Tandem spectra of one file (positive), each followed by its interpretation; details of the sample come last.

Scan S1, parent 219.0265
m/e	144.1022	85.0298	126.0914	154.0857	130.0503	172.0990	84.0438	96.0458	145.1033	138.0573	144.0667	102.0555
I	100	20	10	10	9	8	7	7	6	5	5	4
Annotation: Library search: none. No confident formula. Small ions: 130.0503 C5H8NO3+, 84.0438 C4H6NO+. RT 16 s.

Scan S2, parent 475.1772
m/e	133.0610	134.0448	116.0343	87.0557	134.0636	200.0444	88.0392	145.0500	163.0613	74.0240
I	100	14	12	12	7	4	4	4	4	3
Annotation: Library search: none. No confident formula. Small ions: 116.0343 C4H6NO3+, 87.0557 C3H7N2O+. RT 18 s.

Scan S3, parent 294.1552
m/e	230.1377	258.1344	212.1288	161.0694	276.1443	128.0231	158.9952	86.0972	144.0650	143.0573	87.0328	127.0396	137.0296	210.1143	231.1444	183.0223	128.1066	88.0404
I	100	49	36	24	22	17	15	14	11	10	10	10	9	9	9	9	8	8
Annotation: Ion formula C12H24NO7+; adduct and structure open. A better scan would help confirm this. RT 26 s.

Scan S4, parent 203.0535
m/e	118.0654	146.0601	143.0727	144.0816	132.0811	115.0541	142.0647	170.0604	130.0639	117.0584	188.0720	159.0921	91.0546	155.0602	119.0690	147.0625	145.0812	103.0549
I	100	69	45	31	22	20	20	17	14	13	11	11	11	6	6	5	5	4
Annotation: Ion formula probably C6H12NaO6+. Possibly formed in the source. Some main peaks are unassigned, so the spectrum may be mixed. RT 70 s.

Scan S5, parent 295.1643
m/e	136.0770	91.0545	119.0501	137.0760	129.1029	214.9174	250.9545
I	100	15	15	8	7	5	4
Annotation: Ion formula probably C15H23N2O4+. A better scan would help confirm this. RT 177 s.

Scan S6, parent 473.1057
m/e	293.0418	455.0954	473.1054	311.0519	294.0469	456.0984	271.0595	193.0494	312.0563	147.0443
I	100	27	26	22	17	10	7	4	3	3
annotation	C15H10NaO5+	C21H20NaO10+ loss of H2O	precursor	C15H12NaO6+	-	-	C15H11O5+	-	-	-
Annotation: Ion C21H22NaO11+, likely [M+Na]+ of C21H22O11; structure open. Confidence 0.83. RT 203 s.

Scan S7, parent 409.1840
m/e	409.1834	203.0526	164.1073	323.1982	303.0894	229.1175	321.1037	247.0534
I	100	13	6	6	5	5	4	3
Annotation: Ion formula probably C19H30NaO8+. A better scan would help confirm this. RT 205 s.

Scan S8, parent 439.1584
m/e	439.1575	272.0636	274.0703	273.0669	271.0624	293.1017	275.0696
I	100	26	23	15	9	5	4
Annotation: Ion formula C19H28NaO10+; adduct and structure open. This ion alone may not settle the call. RT 207 s.

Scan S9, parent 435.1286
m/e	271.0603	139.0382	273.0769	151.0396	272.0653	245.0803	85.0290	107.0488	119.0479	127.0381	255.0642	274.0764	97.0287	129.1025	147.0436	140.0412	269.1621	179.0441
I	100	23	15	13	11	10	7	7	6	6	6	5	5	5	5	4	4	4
annotation	C15H11O5+	C7H7O3+	C15H13O5+	C8H7O3+	-	C14H13O4+	C4H5O2+	C7H7O+	-	C6H7O3+	-	-	C5H5O2+	-	C9H7O2+	-	-	-
Annotation: Ion C21H23O10+, likely [M+H]+ of C21H22O10; structure open. Confidence 0.76. RT 218 s.

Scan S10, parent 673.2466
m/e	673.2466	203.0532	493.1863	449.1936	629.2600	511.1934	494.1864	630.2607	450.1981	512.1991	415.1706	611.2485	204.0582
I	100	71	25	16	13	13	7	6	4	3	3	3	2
annotation	precursor	C6H12NaO6+	-	C25H30NaO6+	-	C26H32NaO9+	-	-	-	-	-	-	-
Annotation: Tentatively CC1(C)OC2CC(=O)OCC23C1CC(=O)C1(C)C3CCC(C)(C(OC2OC(CO)C(O)C(O)C2O)c2ccoc2)C12OC2C(=O)O or a related isomer (C32H42O14, [M+Na]+). Class: Prenol lipids. Confidence 0.56. RT 232 s.
Ranked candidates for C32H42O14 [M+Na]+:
CC1(C)OC2CC(=O)OCC23C1CC(=O)C1(C)C3CCC(C)(C(OC2OC(CO)C(O)C(O)C2O)c2ccoc2)C12OC2C(=O)O 0.56
Ichangin 4-glucoside, CC(C)(O)C1CC(=O)C2(C)C(CCC3(C)C(c4ccoc4)OC(=O)C4OC432)C12COC(=O)CC2OC1OC(CO)C(O)C(O)C1O 0.05
not listed 0.39

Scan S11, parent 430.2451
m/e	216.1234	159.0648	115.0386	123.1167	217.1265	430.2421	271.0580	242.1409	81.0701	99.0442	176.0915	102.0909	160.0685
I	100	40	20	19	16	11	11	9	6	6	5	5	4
annotation	C10H18NO4+	C7H11O4+	C5H7O3+	C9H15+	-	precursor	-	-	C6H9+	C5H7O2+	C7H14NO4+	C5H12NO+	-
Annotation: Likely COC(=O)CCC(=O)OCCN1C(C)(C)CC(OC(=O)CCC(=O)OC)CC1(C)C (C21H35NO8, [M+H]+). Confidence 0.78. RT 243 s.
Ranked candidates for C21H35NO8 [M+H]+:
COC(=O)CCC(=O)OCCN1C(C)(C)CC(OC(=O)CCC(=O)OC)CC1(C)C 0.78
not listed 0.22

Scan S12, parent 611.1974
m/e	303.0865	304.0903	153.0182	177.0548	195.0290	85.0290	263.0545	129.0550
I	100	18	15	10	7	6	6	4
annotation	C16H15O6+	-	C7H5O4+	C10H9O3+	C9H7O5+	C4H5O2+	C13H11O6+	C6H9O3+
Annotation: Tentatively Hesperidin, COc1ccc(C2CC(=O)c3c(O)cc(OC4OC(COC5OC(C)C(O)C(O)C5O)C(O)C(O)C4O)cc3O2)cc1O or a related isomer (C28H34O15, [M+H]+). Confidence 0.52. RT 250 s.
Ranked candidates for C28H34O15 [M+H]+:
Hesperidin, COc1ccc(C2CC(=O)c3c(O)cc(OC4OC(COC5OC(C)C(O)C(O)C5O)C(O)C(O)C4O)cc3O2)cc1O 0.52
Neohesperidin, COc1ccc(C2CC(=O)c3c(O)cc(OC4OC(CO)C(O)C(O)C4OC4OC(C)C(O)C(O)C4O)cc3O2)cc1O 0.15
not listed 0.33

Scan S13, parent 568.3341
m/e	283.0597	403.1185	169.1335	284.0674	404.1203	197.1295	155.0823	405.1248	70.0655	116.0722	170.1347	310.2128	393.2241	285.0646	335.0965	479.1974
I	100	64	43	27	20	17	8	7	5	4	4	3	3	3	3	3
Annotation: Ion formula probably C26H50NO12+. This ion alone may not settle the call. Some main peaks are unassigned, so the spectrum may be mixed. RT 259 s.

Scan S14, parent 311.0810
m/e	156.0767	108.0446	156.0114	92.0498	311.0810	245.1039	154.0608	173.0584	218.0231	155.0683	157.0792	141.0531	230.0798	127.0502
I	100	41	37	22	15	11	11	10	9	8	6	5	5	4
annotation	C6H10N3O2+	C6H6NO+	C6H6NO2S+	C6H6N+	precursor	C12H13N4O2+ loss of H2O2S	C6H8N3O2+	-	C6H8N3O4S+ loss of C6H7N	-	-	-	-	C5H7N2O2+
Annotation: Likely Sulfadimethoxine, COc1cc(NS(=O)(=O)c2ccc(N)cc2)nc(OC)n1 (C12H14N4O4S, [M+H]+). Confidence 0.79. RT 272 s.
Ranked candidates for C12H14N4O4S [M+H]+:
Sulfadimethoxine, COc1cc(NS(=O)(=O)c2ccc(N)cc2)nc(OC)n1 0.79
sulphamoprine, COc1cc(OC)nc(NS(=O)(=O)c2ccc(N)cc2)n1 0.09
Sulfadoxine, COc1ncnc(NS(=O)(=O)c2ccc(N)cc2)c1OC 0.05
not listed 0.07

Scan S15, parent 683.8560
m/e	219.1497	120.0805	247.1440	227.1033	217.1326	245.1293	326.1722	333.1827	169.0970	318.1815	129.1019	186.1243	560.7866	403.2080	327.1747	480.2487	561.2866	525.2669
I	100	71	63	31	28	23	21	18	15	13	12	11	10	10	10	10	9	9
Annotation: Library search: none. No confident formula. Small ions: 120.0805 C8H10N+. Often a marker: 120.0805 (phenylalanine immonium); isomers are possible. RT 277 s.

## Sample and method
Source given for the study: food metagenome
Mass spectrometer: maXis
Extract: ethanol
Method: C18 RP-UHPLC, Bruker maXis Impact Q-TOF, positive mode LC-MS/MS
Material: food and beverage
Dataset: Global Foodomics dataset 3500
MassIVE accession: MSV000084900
